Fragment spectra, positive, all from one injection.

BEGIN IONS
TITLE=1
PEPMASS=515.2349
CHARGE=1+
51.057 42
57.043 35
59.969 44
65.947 41
67.895 43
81.070 71 C6H9+
114.026 45
125.844 51
152.137 47
160.870 56
175.180 44
250.103 193 C17H13FN+
251.106 55
276.119 101 C19H15FN+
284.261 53
336.138 69 C24H18NO+
336.363 70
354.151 183 C21H21FNO3+
396.197 999
397.178 50
397.199 247
422.177 83
469.398 51
END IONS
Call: [M+H]+ of C31H31FN2O4; best candidate, uncertain: CC(C)c1c(C(=O)Nc2ccccc2)c(-c2ccccc2)c(-c2ccc(F)cc2)n1CCC(O)CC(=O)O. Likely class: Pyrroles. tR 302 s.
Possible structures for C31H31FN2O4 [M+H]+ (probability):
CC(C)c1c(C(=O)Nc2ccccc2)c(-c2ccccc2)c(-c2ccc(F)cc2)n1CCC(O)CC(=O)O 0.67
other 0.33

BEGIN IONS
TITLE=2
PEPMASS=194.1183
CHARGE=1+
58.066 156 C3H8N+
73.029 59 C3H5O2+
89.060 362
91.892 62
93.070 55 C7H9+
107.049 32 C7H7O+ loss of C4H9NO
107.086 34 C8H11+ loss of C3H5NO2
108.961 27
112.076 29 C6H10NO+ loss of C5H6O
113.964 56
119.086 29 C9H11+ loss of C2H5NO2
130.017 79
133.086 88
135.044 539 C8H7O2+ loss of C3H9N
135.117 319 C10H15+ loss of CHNO2
136.048 62
137.097 31 C9H13O+ loss of C2H3NO
146.113 29
149.133 34
149.962 32
172.978 39
194.118 999 precursor
END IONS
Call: Ion formula probably C11H16NO2+. tR 307 s.
Possible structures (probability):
(3-carboxyphenyl)methyl-trimethylazanium, C[N+](C)(C)Cc1cccc(C(=O)O)c1 as [M]+ 0.30
(4-carboxyphenyl)methyl-trimethylazanium, C[N+](C)(C)Cc1ccc(C(=O)O)cc1 as [M]+ 0.17
1,3-Benzodioxolylbutanamine, CCC(N)Cc1ccc2c(c1)OCO2 as [M+H]+ 0.07
other 0.46

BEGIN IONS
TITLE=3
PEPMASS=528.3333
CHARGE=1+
81.070 410 C6H9+
93.070 290 C7H9+
95.086 375 C7H11+
105.070 249 C8H9+
107.086 553 C8H11+
109.101 359 C8H13+
119.086 392 C9H11+
121.101 454 C9H13+
133.101 427 C10H13+
135.117 665 C10H15+
136.040 399 C7H6NO2+
145.101 265 C11H13+
147.117 498 C11H15+
149.133 451 C11H17+
154.050 420 C7H8NO3+
159.117 338 C12H15+
161.133 535 C12H17+
173.133 214 C13H17+
175.148 272 C13H19+
177.128 253 C12H17O+
187.148 244 C14H19+
199.149 202 C15H19+
201.164 374 C15H21+
203.143 209 C14H19O+
211.148 407 C16H19+
215.180 598 C16H23+
218.081 370 C12H12NO3+
225.164 233 C17H21+
229.159 321 C16H21O+
229.195 212 C17H25+
236.092 727 C12H14NO4+
321.258 608 C24H33+
339.268 925 C24H35O+
340.272 263
492.311 999 C31H42NO4+ loss of 2 H2O
493.315 389
END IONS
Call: Likely formula C31H45NO6 ([M+H]+, ion C31H46NO6+). Likely class: Steroids and steroid derivatives. tR 306 s.
Possible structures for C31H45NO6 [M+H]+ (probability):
CC(CCC(=O)Nc1ccc(O)c(C(=O)O)c1)C1CCC2C3CCC4CC(O)CCC4(C)C3CC(O)C12C (in silico) 0.15
CC(CCC(=O)Nc1ccc(O)c(C(=O)O)c1)C1CCC2C3C(O)CC4CC(O)CCC4(C)C3CCC12C 0.06
other 0.79

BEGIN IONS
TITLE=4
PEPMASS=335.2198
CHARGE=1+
55.896 31
57.070 35 C4H9+
69.070 40 C5H9+
72.061 40
80.948 78
89.023 98 C3H5O3+
90.977 105
93.070 45 C7H9+
95.086 63 C7H11+
97.065 70 C6H9O+
97.101 46 C7H13+
101.060 40 C5H9O2+
105.070 51 C8H9+
107.086 124 C8H11+
109.102 109 C8H13+
115.148 37 C8H19+
126.111 35
135.117 57 C10H15+
150.136 36
152.957 38
169.050 105
191.788 36
203.034 55
215.034 79
244.898 42
335.220 999 precursor
END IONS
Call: Ion formula probably C18H32NaO4+. A better scan would help confirm this. tR 296 s.

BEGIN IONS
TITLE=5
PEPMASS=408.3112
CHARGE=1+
107.086 37
121.101 43 C9H13+
133.101 35
135.117 33
145.101 32
147.117 43 C11H15+
159.117 47 C12H15+
199.149 30
213.164 72 C16H21+
227.180 41
229.159 31
285.222 41
319.242 96 C24H31+ loss of H11NO4
337.253 446 C24H33O+ loss of H9NO3
338.256 114
355.263 999 C24H35O2+ loss of 2 H2O + NH3
356.267 281
373.274 334 C24H37O3+ loss of H2O + NH3
374.277 92
408.311 67 precursor
END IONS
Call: Tentatively 7alpha-hydroxy-3-oxo-5beta-cholan-24-oate, CC(CCC(=O)O)C1CCC2C3C(O)CC4CC(=O)CCC4(C)C3CCC12C or a related isomer (C24H38O4, [M+NH4]+). Likely class: Steroids and steroid derivatives. tR 301 s.
Possible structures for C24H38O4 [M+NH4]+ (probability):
7alpha-hydroxy-3-oxo-5beta-cholan-24-oate, CC(CCC(=O)O)C1CCC2C3C(O)CC4CC(=O)CCC4(C)C3CCC12C 0.41
12alpha-hydroxy-3-oxo-5beta-cholan-24-oate, CC(CCC(=O)O)C1CCC2C3CCC4CC(=O)CCC4(C)C3CC(O)C12C 0.24
3beta-Hydroxy-11-oxo-5beta-cholan-24-oic Acid, CC(CCC(=O)O)C1CCC2C3CCC4CC(O)CCC4(C)C3C(=O)CC12C 0.06
CC(CCC(=O)O)C1CCC2C3CC(=O)C4CC(O)CCC4(C)C3CCC12C 0.05
other 0.24

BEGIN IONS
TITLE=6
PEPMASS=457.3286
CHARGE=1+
55.055 32 C4H7+
57.070 43 C4H9+
69.070 58 C5H9+
73.103 34
78.046 29 C6H6+•
81.070 49 C6H9+
89.060 56
91.087 28
93.070 55 C7H9+
93.919 30
95.086 98 C7H11+
107.086 56 C8H11+
109.101 102 C8H13+
110.879 28
116.037 29
119.086 43 C9H11+
120.009 28
121.102 48 C9H13+
123.085 29
123.117 36 C9H15+
128.919 38
135.081 42 C9H11O+
135.117 44 C10H15+
149.097 66 C10H13O+
165.091 273 C10H13O2+
202.169 35
205.123 51 C13H17O2+
261.835 34
306.866 33
317.176 40
379.913 41
401.978 46
423.416 45
457.329 999 precursor
END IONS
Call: Ion formula probably C27H46NaO4+. A better scan would help confirm this. tR 292 s.
Possible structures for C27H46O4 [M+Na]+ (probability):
Cc1c(C)c2c(c(C)c1O)CCC(C)(CCCC(C)CCCC(C)(O)CCC(C)O)O2 (in silico) 0.09
Cc1cc(O)cc2c1OC(C)(CCCC(C)CCCC(C)CCCC(CO)CO)CC2 0.04
other 0.87

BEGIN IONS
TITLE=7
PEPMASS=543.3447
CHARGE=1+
69.070 94 C5H9+
81.070 204 C6H9+
89.060 260
91.891 109
95.086 109 C7H11+
105.070 87 C8H9+
107.086 85 C8H11+
109.101 115 C8H13+
119.086 102 C9H11+
133.086 162
133.102 121 C10H13+
136.040 82 C7H6NO2+
145.101 612 C11H13+
147.117 220 C11H15+
149.133 203 C11H17+
159.117 162 C12H15+
161.133 128 C12H17+
185.132 102 C14H17+
199.149 160 C15H19+
201.164 149 C15H21+
213.164 169 C16H21+
241.195 86 C18H25+
282.112 170 C17H16NO3+
309.258 999 C23H33+
310.261 265
319.243 158 C24H31+
327.268 95 C23H35O+
337.253 226 C24H33O+
338.255 100
355.264 316 C24H35O2+
356.267 117
373.274 159 C24H37O3+
381.759 76
490.694 80
491.299 86
526.318 287 C31H44NO6+ loss of NH3
END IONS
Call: Ion formula probably C31H47N2O6+. tR 295 s.
Possible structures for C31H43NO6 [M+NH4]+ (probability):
Cc1ccc(OC(=O)CCC(C)C2CCC3C4CCC5CC(O)CCC5(C)C4CC(=O)C23C)c([N+](=O)[O-])c1 (in silico) 0.06
CC(CCC(=O)Nc1ccc(O)c(C(=O)O)c1)C1CCC2C3CCC4CC(O)CCC4(C)C3CC(=O)C12C (in silico) 0.04
other 0.90

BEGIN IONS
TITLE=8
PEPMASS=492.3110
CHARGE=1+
81.070 601 C6H9+
84.081 239 C5H10N+
93.070 267 C7H9+
95.086 510 C7H11+
105.070 247 C8H9+
107.086 613 C8H11+
109.101 514 C8H13+
119.086 430 C9H11+
121.102 543 C9H13+
133.101 451 C10H13+
135.117 739 C10H15+
136.040 240 C7H6NO2+
145.101 379 C11H13+
147.117 418 C11H15+
149.132 430 C11H17+
154.050 405 C7H8NO3+
159.117 423 C12H15+
161.133 622 C12H17+
163.148 207 C12H19+
165.091 465 C10H13O2+
173.133 309 C13H17+
177.128 280 C12H17O+
185.133 243 C14H17+
187.149 246 C14H19+
189.164 234 C14H21+
199.149 215 C15H19+
201.164 404 C15H21+
203.143 223 C14H19O+
211.149 350 C16H19+
215.179 583 C16H23+
218.081 383 C12H12NO3+
229.159 338 C16H21O+
236.092 605 C12H14NO4+
321.258 562 C24H33+
339.269 999 C24H35O+
492.311 540 precursor
END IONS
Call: Likely formula C31H45NO6 ([M+H-2H2O]+, ion C31H42NO4+). Likely class: Steroids and steroid derivatives. tR 308 s.
Possible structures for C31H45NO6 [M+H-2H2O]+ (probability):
CC(CCC(=O)Nc1ccc(O)c(C(=O)O)c1)C1CCC2C3CCC4CC(O)CCC4(C)C3CC(O)C12C (in silico) 0.12
CC(CCC(=O)Nc1ccc(O)c(C(=O)O)c1)C1CCC2C3C(O)CC4CC(O)CCC4(C)C3CCC12C 0.05
other 0.83

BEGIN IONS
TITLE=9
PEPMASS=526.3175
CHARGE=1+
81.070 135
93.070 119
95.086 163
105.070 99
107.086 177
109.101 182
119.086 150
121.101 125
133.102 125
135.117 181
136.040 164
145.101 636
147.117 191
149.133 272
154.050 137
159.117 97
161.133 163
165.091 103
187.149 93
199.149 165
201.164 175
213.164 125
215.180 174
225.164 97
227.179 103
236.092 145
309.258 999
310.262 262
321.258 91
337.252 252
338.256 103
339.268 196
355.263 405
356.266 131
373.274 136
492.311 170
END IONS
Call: Ranked ion formulas (unconfirmed): C31H44NO6+, score 0.76. Under C31H44NO6+: assigned ions: 373.274 C24H37O3+, 355.263 C24H35O2+, 339.268 C24H35O+, 337.252 C24H33O+, 321.258 C24H33+, 309.258 C23H33+, 236.092 C12H14NO4+, 227.179 C17H23+, 225.164 C17H21+, 215.180 C16H23+, 213.164 C16H21+, 201.164 C15H21+, 199.149 C15H19+, 187.149 C14H19+, 165.091 C10H13O2+, 161.133 C12H17+, 159.117 C12H15+, 154.050 C7H8NO3+, 149.133 C11H17+, 147.117 C11H15+, 145.101 C11H13+, 136.040 C7H6NO2+, 135.117 C10H15+, 133.102 C10H13+, 121.101 C9H13+, 119.086 C9H11+, 109.101 C8H13+, 107.086 C8H11+, 105.070 C8H9+, 95.086 C7H11+, 93.070 C7H9+, 81.070 C6H9+. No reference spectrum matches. tR 293 s.

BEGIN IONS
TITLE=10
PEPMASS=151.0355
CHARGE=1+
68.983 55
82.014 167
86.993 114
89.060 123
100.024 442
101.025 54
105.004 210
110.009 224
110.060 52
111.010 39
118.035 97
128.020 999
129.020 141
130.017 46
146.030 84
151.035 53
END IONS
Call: Probably not a sample metabolite as such: magnesium adduct ion, MgC5H7N2O2+. tR 295 s.

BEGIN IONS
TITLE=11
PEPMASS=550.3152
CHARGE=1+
89.060 47
95.086 30 C7H11+
133.087 33
147.117 38 C11H15+
318.996 25
357.207 35 C22H29O4+
495.376 28
508.258 30
532.306 195 C31H43NNaO5+ loss of H2O
533.308 34
550.315 999 precursor
END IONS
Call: Likely formula C31H45NO6 ([M+Na]+, ion C31H45NNaO6+). Likely class: Steroids and steroid derivatives. This ion alone may not settle the call. tR 289 s.

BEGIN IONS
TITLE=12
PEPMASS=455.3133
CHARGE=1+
55.055 21 C4H7+
67.055 29 C5H7+
69.070 55 C5H9+
81.070 60 C6H9+
89.060 50
93.070 27 C7H9+
95.086 50 C7H11+
97.101 32 C7H13+
107.086 37 C8H11+
109.101 81 C8H13+
119.085 33 C9H11+
121.102 39 C9H13+
123.117 39 C9H15+
139.112 31 C9H15O+
143.107 21 C8H15O2+
145.102 26 C11H13+
145.171 18
147.117 25 C11H15+
149.133 23 C11H17+
155.967 20
159.117 23 C12H15+
165.092 29 C10H13O2+
193.895 22
201.236 21
224.210 20
262.880 25
312.834 22
328.032 21
365.321 112
366.325 55
383.330 46
415.282 87 C24H40NaO4+ loss of C3H4
455.314 999 precursor
END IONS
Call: Ion formula probably C27H44NaO4+. tR 300 s.

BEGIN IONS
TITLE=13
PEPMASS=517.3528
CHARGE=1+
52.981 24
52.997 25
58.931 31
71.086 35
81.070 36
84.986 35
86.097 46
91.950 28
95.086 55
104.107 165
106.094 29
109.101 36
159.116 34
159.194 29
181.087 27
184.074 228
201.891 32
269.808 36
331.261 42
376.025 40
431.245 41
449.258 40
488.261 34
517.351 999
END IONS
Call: Low-mass fragments fit 109.101 C8H13+, 104.107 C5H14NO+, 95.086 C7H11+, 86.097 C5H12N+, 81.070 C6H9+, 71.086 C5H11+. No formula scored well. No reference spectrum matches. tR 296 s.

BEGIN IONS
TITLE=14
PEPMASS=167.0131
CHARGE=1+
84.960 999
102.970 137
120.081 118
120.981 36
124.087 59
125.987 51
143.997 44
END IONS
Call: Probably not a sample metabolite as such: calcium adduct ion, CaC5H7N2O2+. tR 297 s.

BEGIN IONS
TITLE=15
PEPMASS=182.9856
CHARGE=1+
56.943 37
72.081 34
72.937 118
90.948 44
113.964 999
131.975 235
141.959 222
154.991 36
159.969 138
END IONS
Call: Reads as inorganic or metal-containing ion. tR 295 s.

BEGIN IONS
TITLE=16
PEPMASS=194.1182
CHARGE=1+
50.003 15
58.066 204 C3H8N+
60.045 25 C2H6NO+
73.029 38 C3H5O2+
78.928 20
79.054 34 C6H7+
81.070 17
83.086 18
87.044 20 C4H7O2+
89.060 346
91.054 20 C7H7+
91.891 20
93.070 55 C7H9+
95.049 22 C6H7O+ loss of C5H9NO
95.086 23 C7H11+ loss of C4H5NO2
101.941 21
107.085 22 C8H11+ loss of C3H5NO2
109.959 20
113.964 26
126.972 34
130.017 79
131.951 22
133.086 92
135.044 471 C8H7O2+ loss of C3H9N
135.117 312 C10H15+ loss of CHNO2
136.048 25
136.121 27
137.097 23 C9H13O+ loss of C2H3NO
149.962 42
176.071 20
194.118 999 precursor
END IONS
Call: Ion formula probably C11H16NO2+. tR 296 s.
Possible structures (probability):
(3-carboxyphenyl)methyl-trimethylazanium, C[N+](C)(C)Cc1cccc(C(=O)O)c1 as [M]+ 0.30
(4-carboxyphenyl)methyl-trimethylazanium, C[N+](C)(C)Cc1ccc(C(=O)O)cc1 as [M]+ 0.17
1,3-Benzodioxolylbutanamine, CCC(N)Cc1ccc2c(c1)OCO2 as [M+H]+ 0.07
other 0.46

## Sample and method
Organism or sample type: Homo sapiens
Acquired on: Q Exactive
Study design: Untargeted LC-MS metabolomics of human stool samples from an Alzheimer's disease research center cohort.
Sample metadata: material: stool
Data set: U19 Stanford ADRC Samples
MassIVE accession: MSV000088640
